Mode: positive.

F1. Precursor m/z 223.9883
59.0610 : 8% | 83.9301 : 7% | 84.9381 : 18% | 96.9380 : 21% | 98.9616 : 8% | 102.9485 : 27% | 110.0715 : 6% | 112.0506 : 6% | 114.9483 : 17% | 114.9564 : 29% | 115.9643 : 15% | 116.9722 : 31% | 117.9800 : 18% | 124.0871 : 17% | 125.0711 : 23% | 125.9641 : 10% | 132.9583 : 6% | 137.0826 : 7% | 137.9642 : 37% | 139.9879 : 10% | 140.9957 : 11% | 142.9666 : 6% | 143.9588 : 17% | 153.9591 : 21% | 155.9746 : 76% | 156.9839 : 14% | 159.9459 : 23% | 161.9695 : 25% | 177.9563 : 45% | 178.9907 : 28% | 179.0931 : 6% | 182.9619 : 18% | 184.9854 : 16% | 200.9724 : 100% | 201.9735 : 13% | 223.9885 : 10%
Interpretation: Likely inorganic or metal-containing ion. RT = 333 s

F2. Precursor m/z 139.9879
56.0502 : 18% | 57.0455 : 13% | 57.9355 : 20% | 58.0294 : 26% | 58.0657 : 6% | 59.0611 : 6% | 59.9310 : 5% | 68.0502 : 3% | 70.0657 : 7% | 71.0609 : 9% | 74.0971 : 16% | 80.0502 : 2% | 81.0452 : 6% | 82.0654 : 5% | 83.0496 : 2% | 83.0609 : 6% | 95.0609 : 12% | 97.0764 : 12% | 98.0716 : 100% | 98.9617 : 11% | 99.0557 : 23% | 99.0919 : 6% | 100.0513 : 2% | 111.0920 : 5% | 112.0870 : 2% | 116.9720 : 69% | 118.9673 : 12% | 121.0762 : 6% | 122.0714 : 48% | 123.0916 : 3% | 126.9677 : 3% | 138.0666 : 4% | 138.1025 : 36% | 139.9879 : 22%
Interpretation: Likely inorganic or metal-containing ion. This scan alone may not settle the call. RT = 332 s

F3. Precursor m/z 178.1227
56.0138 : 7% C2H2NO+ | 56.0502 : 4% C3H6N+ | 58.0658 : 32% C3H8N+ | 59.0736 : 3% | 68.0502 : 6% C4H6N+ | 69.0454 : 3% | 83.0610 : 4% | 84.9380 : 3% | 91.0546 : 46% C7H7+ loss of C4H9NO | 92.0580 : 3% | 95.0607 : 17% | 96.0560 : 5% | 96.9379 : 3% | 97.0401 : 5% | 97.0764 : 6% | 109.0762 : 5% | 110.0716 : 10% | 111.0920 : 3% | 118.0863 : 3% | 119.0493 : 71% C8H7O+ loss of C3H9N | 120.0526 : 7% | 121.0762 : 3% | 122.0716 : 6% | 134.0711 : 5% | 135.0663 : 4% | 136.0869 : 19% | 137.0822 : 37% | 137.9641 : 3% | 138.1023 : 7% | 140.9515 : 3% | 150.1026 : 4% | 155.9746 : 6% | 161.0822 : 3% | 162.1018 : 3% | 176.1433 : 6% | 178.1224 : 100% precursor
Interpretation: Likely formula C11H16NO ([M]+, ion C11H16NO+). RT = 334 s.
Candidates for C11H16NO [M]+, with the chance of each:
  trimethyl(phenacyl)azanium, C[N+](C)(C)CC(=O)c1ccccc1 (0.32)
  (3-formylphenyl)methyl-trimethylazanium, C[N+](C)(C)Cc1cccc(C=O)c1 (0.04)
  (2-formylphenyl)methyl-trimethylazanium, C[N+](C)(C)Cc1ccccc1C=O (0.03)
  not listed (0.61)

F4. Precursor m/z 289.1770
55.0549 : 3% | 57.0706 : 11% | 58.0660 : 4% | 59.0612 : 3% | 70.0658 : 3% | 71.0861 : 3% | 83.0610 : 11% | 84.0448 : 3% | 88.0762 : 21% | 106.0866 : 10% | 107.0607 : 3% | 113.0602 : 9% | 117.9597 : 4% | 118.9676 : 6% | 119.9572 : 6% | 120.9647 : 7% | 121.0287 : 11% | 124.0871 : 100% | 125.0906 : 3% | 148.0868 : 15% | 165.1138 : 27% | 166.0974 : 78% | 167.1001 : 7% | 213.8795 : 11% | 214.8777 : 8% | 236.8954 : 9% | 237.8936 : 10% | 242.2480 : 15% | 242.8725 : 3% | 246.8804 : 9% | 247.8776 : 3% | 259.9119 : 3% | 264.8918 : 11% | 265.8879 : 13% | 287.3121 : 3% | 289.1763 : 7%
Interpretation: Fragments with one fitting formula: 166.0974 C8H12N3O+, 148.0868 C8H10N3+, 124.0871 C6H10N3+, 113.0602 C6H9O2+, 106.0866 C4H12NO2+, 88.0762 C4H10NO+, 83.0610 C4H7N2+, 57.0706 C4H9+. RT = 338 s

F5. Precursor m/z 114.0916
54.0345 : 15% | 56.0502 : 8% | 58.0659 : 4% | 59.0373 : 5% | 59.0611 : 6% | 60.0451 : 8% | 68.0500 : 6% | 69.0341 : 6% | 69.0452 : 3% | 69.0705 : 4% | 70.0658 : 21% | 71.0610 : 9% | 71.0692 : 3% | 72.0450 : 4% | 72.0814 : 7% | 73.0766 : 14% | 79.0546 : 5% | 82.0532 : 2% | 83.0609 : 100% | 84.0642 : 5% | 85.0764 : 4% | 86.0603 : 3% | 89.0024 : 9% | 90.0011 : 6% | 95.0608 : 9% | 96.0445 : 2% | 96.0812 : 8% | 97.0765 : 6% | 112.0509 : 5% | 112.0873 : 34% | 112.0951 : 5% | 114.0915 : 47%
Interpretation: Likely formula C6H11NO ([M+H]+, ion C6H12NO+). Some main peaks are unassigned, so the spectrum may be mixed. RT = 333 s

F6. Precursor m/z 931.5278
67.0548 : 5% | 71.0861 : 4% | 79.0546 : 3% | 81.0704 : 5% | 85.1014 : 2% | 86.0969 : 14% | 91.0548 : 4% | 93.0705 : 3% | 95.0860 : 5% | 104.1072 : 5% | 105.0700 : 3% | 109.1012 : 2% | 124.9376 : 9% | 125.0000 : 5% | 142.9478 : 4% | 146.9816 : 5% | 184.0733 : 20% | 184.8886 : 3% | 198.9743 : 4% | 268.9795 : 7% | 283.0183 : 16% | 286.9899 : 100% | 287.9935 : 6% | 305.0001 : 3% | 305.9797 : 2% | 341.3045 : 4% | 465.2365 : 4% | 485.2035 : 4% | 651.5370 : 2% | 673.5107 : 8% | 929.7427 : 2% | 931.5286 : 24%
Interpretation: Fragments with one fitting formula: 104.1072 C5H14NO+, 95.0860 C7H11+, 86.0969 C5H12N+. RT = 336 s

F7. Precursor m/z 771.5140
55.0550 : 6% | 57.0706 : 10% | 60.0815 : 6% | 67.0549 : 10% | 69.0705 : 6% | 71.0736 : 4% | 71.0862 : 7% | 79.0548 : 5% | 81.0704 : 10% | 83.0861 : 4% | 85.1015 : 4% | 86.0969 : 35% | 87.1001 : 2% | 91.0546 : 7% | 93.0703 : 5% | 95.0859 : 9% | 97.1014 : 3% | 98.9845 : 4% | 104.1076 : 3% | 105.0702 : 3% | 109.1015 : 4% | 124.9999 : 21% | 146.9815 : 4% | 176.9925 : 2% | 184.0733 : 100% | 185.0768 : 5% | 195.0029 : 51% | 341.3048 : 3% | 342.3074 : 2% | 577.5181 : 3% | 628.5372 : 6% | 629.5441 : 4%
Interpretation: Fragments with one fitting formula: 95.0859 C7H11+, 91.0546 C7H7+, 86.0969 C5H12N+, 81.0704 C6H9+, 79.0548 C6H7+, 71.0862 C5H11+, 69.0705 C5H9+, 67.0549 C5H7+, 60.0815 C3H10N+, 57.0706 C4H9+, 55.0550 C4H7+. RT = 338 s

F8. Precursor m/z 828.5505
60.0815 : 7% C3H10N+ | 67.0549 : 13% C5H7+ | 69.0706 : 4% | 71.0736 : 12% | 71.0861 : 6% C5H11+ | 79.0548 : 10% C6H7+ | 81.0704 : 13% C6H9+ | 83.0859 : 3% | 85.1015 : 3% | 86.0969 : 73% C5H12N+ | 87.1000 : 3% | 91.0546 : 12% C7H7+ | 93.0702 : 9% C7H9+ | 95.0859 : 11% C7H11+ | 97.1016 : 2% | 98.9844 : 4% | 104.1072 : 4% | 105.0701 : 5% C8H9+ | 107.0856 : 3% | 109.1014 : 4% C8H13+ | 117.0701 : 5% C9H9+ | 119.0859 : 3% | 121.1012 : 2% | 125.0000 : 21% | 129.0700 : 2% | 131.0858 : 4% | 146.9817 : 31% C2H5NaO4P+ | 184.0733 : 100% | 185.0769 : 3% | 197.0809 : 3% | 645.4846 : 22% | 646.4888 : 9% | 647.4938 : 3% | 769.4773 : 13% C43H71NaO8P+ loss of C3H9N | 770.4817 : 5% | 828.5537 : 8% precursor
Interpretation: Tentative composition C46H80NNaO8P+. Class: Glycerophospholipids. RT = 332 s

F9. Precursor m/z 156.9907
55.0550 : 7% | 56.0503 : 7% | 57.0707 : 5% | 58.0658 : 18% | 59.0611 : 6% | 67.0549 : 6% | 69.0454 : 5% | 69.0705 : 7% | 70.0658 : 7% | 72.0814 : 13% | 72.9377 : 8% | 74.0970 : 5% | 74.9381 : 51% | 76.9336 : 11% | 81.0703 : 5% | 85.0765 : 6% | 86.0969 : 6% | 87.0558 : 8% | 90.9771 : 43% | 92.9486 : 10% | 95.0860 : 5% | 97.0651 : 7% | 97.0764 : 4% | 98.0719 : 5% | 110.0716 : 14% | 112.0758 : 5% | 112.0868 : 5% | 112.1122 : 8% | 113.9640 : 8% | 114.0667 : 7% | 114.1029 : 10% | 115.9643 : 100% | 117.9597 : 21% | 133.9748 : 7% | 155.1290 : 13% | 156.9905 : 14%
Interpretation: Likely inorganic or metal-containing ion. This scan alone may not settle the call. RT = 336 s

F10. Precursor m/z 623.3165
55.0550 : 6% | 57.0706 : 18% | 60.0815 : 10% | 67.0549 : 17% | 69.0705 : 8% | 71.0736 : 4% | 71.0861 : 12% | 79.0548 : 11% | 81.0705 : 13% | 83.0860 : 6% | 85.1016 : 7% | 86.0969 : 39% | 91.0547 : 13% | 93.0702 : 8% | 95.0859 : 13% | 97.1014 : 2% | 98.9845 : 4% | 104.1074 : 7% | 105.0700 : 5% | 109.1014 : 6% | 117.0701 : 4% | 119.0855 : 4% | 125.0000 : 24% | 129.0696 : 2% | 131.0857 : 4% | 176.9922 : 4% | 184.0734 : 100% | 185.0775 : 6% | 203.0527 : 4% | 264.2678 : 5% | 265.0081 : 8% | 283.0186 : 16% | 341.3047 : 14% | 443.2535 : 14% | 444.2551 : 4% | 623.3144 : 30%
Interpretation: Mass differences fit C6H12O6 to 443.2535. Fragments with one fitting formula: 109.1014 C8H13+, 104.1074 C5H14NO+, 95.0859 C7H11+, 93.0702 C7H9+, 91.0547 C7H7+, 86.0969 C5H12N+, 85.1016 C6H13+, 83.0860 C6H11+, 81.0705 C6H9+, 79.0548 C6H7+, 71.0861 C5H11+, 69.0705 C5H9+, 67.0549 C5H7+, 60.0815 C3H10N+, 57.0706 C4H9+, 55.0550 C4H7+. Ranked ion formulas (unconfirmed): C31H47N2O11+ 0.14. RT = 338 s

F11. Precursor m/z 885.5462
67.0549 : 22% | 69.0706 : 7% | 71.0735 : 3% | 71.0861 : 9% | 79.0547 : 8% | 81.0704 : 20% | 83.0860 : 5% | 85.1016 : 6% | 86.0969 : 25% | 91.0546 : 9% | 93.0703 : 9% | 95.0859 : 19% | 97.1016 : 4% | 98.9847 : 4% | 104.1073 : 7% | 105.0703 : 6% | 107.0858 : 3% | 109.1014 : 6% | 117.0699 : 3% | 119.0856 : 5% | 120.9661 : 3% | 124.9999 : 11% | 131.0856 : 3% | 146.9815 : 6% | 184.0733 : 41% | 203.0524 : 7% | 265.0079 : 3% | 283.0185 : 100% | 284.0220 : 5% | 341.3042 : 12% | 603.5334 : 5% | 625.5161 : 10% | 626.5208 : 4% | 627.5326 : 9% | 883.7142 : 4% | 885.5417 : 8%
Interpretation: Fragments with one fitting formula: 119.0856 C9H11+, 109.1014 C8H13+, 105.0703 C8H9+, 104.1073 C5H14NO+, 95.0859 C7H11+, 93.0703 C7H9+, 91.0546 C7H7+, 86.0969 C5H12N+, 85.1016 C6H13+, 83.0860 C6H11+, 81.0704 C6H9+, 79.0547 C6H7+, 71.0861 C5H11+, 69.0706 C5H9+, 67.0549 C5H7+. RT = 336 s

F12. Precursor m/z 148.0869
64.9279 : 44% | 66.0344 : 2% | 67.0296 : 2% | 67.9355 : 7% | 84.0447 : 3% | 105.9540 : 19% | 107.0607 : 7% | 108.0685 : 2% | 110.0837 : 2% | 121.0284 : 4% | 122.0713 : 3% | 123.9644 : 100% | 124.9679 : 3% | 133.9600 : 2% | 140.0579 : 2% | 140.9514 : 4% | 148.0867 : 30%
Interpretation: Tentative composition C8H10N3+. May be an in-source fragment. Some main peaks are unassigned, so the spectrum may be mixed. RT = 338 s

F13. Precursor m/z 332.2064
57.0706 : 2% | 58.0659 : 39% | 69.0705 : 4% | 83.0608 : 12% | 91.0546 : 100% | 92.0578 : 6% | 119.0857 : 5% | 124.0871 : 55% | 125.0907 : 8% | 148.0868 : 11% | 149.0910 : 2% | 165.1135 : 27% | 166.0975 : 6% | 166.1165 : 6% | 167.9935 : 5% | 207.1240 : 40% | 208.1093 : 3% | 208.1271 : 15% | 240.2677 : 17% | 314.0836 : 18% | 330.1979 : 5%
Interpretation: Fragments with one fitting formula: 166.0975 C8H12N3O+, 148.0868 C8H10N3+, 124.0871 C6H10N3+, 91.0546 C7H7+, 83.0608 C4H7N2+, 58.0659 C3H8N+. Possible markers: 91.0546 (benzyl or tropylium). RT = 335 s

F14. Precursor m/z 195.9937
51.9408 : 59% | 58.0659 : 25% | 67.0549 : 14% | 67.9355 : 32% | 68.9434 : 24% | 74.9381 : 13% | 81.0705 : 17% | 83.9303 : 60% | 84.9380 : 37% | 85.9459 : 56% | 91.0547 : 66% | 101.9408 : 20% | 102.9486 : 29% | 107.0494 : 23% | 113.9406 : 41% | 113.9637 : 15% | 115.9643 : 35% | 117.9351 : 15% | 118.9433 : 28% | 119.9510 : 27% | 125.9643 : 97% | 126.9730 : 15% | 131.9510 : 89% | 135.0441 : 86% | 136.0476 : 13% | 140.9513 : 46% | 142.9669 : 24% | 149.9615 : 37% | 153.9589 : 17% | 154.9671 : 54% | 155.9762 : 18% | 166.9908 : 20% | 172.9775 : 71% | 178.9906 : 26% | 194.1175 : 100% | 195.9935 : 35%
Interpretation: Likely inorganic or metal-containing ion. RT = 338 s

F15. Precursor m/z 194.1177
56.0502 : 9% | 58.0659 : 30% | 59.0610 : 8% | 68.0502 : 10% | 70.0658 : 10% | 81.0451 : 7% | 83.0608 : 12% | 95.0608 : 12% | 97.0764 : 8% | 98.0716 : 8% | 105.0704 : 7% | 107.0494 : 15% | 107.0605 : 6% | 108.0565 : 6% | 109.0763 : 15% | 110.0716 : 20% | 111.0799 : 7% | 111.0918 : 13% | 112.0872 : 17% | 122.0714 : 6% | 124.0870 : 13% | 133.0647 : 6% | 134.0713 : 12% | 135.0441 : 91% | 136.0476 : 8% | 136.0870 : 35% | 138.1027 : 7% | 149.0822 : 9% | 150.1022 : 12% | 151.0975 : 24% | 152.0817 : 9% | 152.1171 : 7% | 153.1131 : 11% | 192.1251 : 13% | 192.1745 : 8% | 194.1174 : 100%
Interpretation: Likely formula C11H15NO2 ([M+H]+, ion C11H16NO2+). RT = 333 s

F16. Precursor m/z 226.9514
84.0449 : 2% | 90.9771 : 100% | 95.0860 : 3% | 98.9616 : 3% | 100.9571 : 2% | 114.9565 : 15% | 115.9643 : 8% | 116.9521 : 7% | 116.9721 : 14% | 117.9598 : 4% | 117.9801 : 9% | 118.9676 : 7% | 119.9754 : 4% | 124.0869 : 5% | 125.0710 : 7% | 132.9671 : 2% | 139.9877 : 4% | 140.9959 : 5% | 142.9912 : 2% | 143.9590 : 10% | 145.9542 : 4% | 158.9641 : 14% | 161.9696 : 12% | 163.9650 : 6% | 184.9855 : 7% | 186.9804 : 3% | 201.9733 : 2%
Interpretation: Likely inorganic or metal-containing ion. RT = 335 s

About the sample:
Sample origin: Mus musculus
Acquired on: Q Exactive
Material: heart slices
Extract: methanol-water (1:1)
Latitude and longitude as deposited: 35.19 N, 97.44 W
Method: C8 column, positive mode, Q Exactive
Title: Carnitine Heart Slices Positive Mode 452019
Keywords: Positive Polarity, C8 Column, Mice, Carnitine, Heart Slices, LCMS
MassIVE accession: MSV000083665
